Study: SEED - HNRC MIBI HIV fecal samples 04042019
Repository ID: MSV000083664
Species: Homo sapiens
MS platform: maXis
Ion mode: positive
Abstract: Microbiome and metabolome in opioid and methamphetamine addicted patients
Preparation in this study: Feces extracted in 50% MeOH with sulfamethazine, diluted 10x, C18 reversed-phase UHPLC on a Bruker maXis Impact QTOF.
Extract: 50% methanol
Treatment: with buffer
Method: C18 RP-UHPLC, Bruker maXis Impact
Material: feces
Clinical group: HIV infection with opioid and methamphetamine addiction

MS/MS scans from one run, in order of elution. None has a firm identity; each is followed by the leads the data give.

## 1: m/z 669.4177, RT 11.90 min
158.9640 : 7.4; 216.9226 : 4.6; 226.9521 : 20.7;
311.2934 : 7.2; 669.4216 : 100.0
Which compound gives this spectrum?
Ion formula C34H62NaO11+; adduct and structure open. This ion alone may not settle the call.

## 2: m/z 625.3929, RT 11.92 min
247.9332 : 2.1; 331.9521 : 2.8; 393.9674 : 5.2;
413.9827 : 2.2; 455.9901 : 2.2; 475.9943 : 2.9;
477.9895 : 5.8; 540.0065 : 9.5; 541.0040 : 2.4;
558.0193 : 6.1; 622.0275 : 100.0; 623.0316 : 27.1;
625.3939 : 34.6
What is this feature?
Ion formula probably C32H58NaO10+. This ion alone may not settle the call. Much of the strong signal is not assigned to this ion.

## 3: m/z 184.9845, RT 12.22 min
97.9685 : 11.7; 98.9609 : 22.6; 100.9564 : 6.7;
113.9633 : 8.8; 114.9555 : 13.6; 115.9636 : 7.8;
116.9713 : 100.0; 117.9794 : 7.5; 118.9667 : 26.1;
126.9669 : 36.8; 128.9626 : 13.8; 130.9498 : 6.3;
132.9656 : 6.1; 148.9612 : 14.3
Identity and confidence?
Likely inorganic or metal-containing ion. Confidence 0.80.

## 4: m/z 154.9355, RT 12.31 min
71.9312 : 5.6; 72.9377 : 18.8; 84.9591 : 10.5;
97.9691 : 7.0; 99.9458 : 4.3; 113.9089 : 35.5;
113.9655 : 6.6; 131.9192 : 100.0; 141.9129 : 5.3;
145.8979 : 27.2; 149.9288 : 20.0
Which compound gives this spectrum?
Likely inorganic or metal-containing ion. Confidence 0.80.

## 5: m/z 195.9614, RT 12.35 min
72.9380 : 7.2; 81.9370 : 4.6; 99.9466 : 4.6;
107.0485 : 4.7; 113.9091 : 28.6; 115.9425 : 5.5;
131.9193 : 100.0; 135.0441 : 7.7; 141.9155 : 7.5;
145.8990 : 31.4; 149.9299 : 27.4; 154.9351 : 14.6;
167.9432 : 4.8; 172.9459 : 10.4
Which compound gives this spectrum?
Likely inorganic or metal-containing ion. Confidence 0.80.

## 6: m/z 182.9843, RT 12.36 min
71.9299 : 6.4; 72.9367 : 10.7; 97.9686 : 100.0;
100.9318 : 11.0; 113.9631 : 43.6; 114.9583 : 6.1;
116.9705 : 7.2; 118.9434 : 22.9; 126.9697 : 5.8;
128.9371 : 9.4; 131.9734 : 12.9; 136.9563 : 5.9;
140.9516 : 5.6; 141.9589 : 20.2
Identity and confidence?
Likely inorganic or metal-containing ion. Confidence 0.80.
